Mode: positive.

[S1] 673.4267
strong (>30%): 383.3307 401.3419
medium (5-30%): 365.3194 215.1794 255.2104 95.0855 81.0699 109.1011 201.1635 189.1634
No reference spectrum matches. Candidate ion formulas, none certain: C34H61N2O11+, score 0.19. Small ions: 109.1011 C8H13+, 95.0855 C7H11+, 81.0699 C6H9+. Observed at 297 s.

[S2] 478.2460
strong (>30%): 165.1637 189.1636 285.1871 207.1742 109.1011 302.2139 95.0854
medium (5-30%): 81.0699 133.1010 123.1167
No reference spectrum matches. Candidate ion formulas, none certain: C22H40NO8S+, score 0.46. Mass differences fit C6H8O6 to 302.2139. Small ions: 165.1637 C12H21+, 133.1010 C10H13+, 123.1167 C9H15+, 109.1011 C8H13+, 95.0854 C7H11+, 81.0699 C6H9+. Observed at 290 s.

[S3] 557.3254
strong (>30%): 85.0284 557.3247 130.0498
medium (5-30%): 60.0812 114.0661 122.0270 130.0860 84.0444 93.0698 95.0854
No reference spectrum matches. No formula scored well. Small ions: 130.0860 C6H12NO2+, 130.0498 C5H8NO3+, 114.0661 C4H8N3O+, 95.0854 C7H11+, 93.0698 C7H9+, 85.0284 C4H5O2+, 84.0444 C4H6NO+, 60.0812 C3H10N+. Observed at 295 s.

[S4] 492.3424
strong (>30%): 448.3053 [C26H42NO5+ (CH4N2 lost)] 309.2566 [C23H33+] 355.2629 [C24H35O2+] 430.2951 [C26H40NO4+ (CH6N2O lost)] 145.1011 [C11H13+] 414.2998 [C26H40NO3+ (CH6N2O2 lost)]
medium (5-30%): 337.2522 [C24H33O+] 81.0699 [C6H9+] 95.0854 [C7H11+] 215.1790 [C16H23+]
Likely formula C27H45N3O5 ([M+H]+, ion C27H46N3O5+). A better scan would help confirm this. Observed at 288 s.
Structure candidates for C27H45N3O5 [M+H]+, most likely first: CC(CCC(=O)NCC(=O)O)C1CCC2C3C(O)CC4CC(NC(N)=O)CCC4(C)C3CCC12C (in silico) 0.11; none of these 0.89

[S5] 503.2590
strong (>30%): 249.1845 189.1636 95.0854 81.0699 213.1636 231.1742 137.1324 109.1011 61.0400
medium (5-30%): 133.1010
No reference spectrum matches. Candidate ion formulas, none certain: C23H39N2O10+, score 0.65. Under C23H39N2O10+: peaks explained: 249.1845 C16H25O2+, 231.1742 C16H23O+, 213.1636 C16H21+, 189.1636 C14H21+, 137.1324 C10H17+, 133.1010 C10H13+, 109.1011 C8H13+, 95.0854 C7H11+, 81.0699 C6H9+. Observed at 296 s.

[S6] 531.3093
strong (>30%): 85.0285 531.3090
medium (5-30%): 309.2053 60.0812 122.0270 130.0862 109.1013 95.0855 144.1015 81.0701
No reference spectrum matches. Candidate ion formulas, none certain: C26H47N2O7S+, score 0.61. Under C26H47N2O7S+: fragments: 309.2053 C18H29O4+, 144.1015 C7H14NO2+, 130.0862 C6H12NO2+, 122.0270 C3H8NO2S+, 109.1013 C8H13+, 95.0855 C7H11+, 85.0285 C4H5O2+, 81.0701 C6H9+, 60.0812 C3H10N+. Observed at 297 s.

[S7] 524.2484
strong (>30%): 285.1844 [C19H25O2+] 331.1898 [C20H27O4+] 267.1739 [C19H23O+]
medium (5-30%): 461.2167 [C25H33O8+ (CH5NO2 lost)] 123.0550 286.1874 215.1071 [C14H15O2+] 243.1377 [C16H19O2+] 114.0661
weak (<5%): 225.1287
Likely formula C26H34O10 ([M+NH4]+, ion C26H38NO10+). Observed at 292 s.

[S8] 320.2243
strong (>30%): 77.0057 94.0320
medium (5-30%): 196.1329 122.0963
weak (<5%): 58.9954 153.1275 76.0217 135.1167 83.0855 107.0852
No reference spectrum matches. Candidate ion formulas, none certain: C16H34NO3S+, score 0.34. Observed at 289 s.

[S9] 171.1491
strong (>30%): 171.1490 [C9H19N2O+ precursor] 100.0755 [C5H10NO+ (C4H9N lost)] 98.0236 89.0709 [C3H9N2O+ (C6H10 lost)] 130.0498 72.0445 [C3H6NO+ (C6H13N lost)] 84.0445 [C4H6NO+ (C5H13N lost)]
medium (5-30%): 124.0867 97.0647 [C6H9O+ (C3H10N2 lost)] 126.0912 [C7H12NO+ (C2H7N lost)]
Likely formula C9H18N2O ([M+H]+, ion C9H19N2O+). Observed at 295 s.

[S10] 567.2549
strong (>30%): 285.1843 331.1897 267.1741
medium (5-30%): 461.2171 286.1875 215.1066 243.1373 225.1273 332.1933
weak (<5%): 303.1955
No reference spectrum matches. Candidate ion formulas, none certain: C27H39N2O11+, score 0.23. Observed at 292 s.

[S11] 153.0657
strong (>30%): 153.0658 [C7H9N2O2+ precursor]
medium (5-30%): 77.0129 [C4HN2+ (C3H8O2 lost)]
weak (<5%): 110.0599 [C6H8NO+ (HNCO lost)] 126.0548 [C6H8NO2+ (HCN lost)] 136.0392 [C7H6NO2+ (NH3 lost)] 86.0180 100.0286 68.0077 122.0235 [C6H4NO2+ (CH5N lost)] 89.0229
Likely N1-Methyl-2-pyridone-5-carboxamide, Cn1cc(C(N)=O)ccc1=O (C7H8N2O2, [M+H]+). Observed at 295 s.
Structure candidates for C7H8N2O2 [M+H]+, most likely first: N1-Methyl-2-pyridone-5-carboxamide, Cn1cc(C(N)=O)ccc1=O 0.86; none of these 0.14

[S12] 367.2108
strong (>30%): 85.0285 [C4H5O2+] 205.1224 [C13H17O2+] 307.1539 [C17H23O5+ (C3H8O lost)] 81.0700 [C6H9+] 107.0854 [C8H11+] 303.1951 [C19H27O3+ (CH2O2 + H2O lost)] 95.0855 [C7H11+] 189.1637 [C14H21+] 109.1011 [C8H13+]
medium (5-30%): 223.1325 [C13H19O3+]
Best ion formula, uncertain: C20H31O6+. A better scan would help confirm this. Observed at 289 s.

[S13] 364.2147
strong (>30%): 88.0393 [C3H6NO2+] 138.0219 [C3H8NO3S+]
medium (5-30%): 120.9952 [C3H5O3S+] 199.1517 [C12H23S+] 85.0284 [C4H5O2+] 87.0262 [C4H7S+] 97.0133 [CH5O5+]
weak (<5%): 95.0854 [C7H11+] 81.0701 109.1013
Likely formula C17H33NO5S ([M+H]+, ion C17H34NO5S+). Class: Carboxylic acids and derivatives. Observed at 290 s.

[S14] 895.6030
strong (>30%): 448.3055 [C26H42NO5+] 309.2567 [C23H33+] 355.2635 [C24H35O2+]
medium (5-30%): 430.2949 [C26H40NO4+] 145.1011 [C11H13+] 337.2520 [C24H33O+] 449.3080 373.2737 [C24H37O3+] 310.2597 149.1326 [C11H17+]
Best ion formula, uncertain: C52H83N2O10+. Observed at 290 s.

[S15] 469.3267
strong (>30%): 355.2632 [C24H35O2+]
medium (5-30%): 373.2741 [C24H37O3+ (CH8N2O3 lost)] 356.2670 293.2088 61.0400 337.2542 213.1636 [C16H21+] 319.2419 [C24H31+] 159.1165 [C12H15+]
weak (<5%): 109.1011 [C8H13+]
Likely formula C25H41NO6 ([M+NH4]+, ion C25H45N2O6+). Observed at 297 s.
Structure candidates for C25H41NO6 [M+NH4]+, most likely first: CC(CCC(=O)O)C1CCC2C3C(O)CC4CC(OC(N)=O)CCC4(C)C3CC(O)C12C (in silico) 0.22; none of these 0.78

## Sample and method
Sample origin: Homo sapiens
Acquired on: Q Exactive
Method: C18 RP-UHPLC, positive mode, Q Exactive
Material: urine
Clinical group: no diabetes, overweight
Dataset: IIN - Seed Urine Data
Keywords: Urine, Diabetes, Human
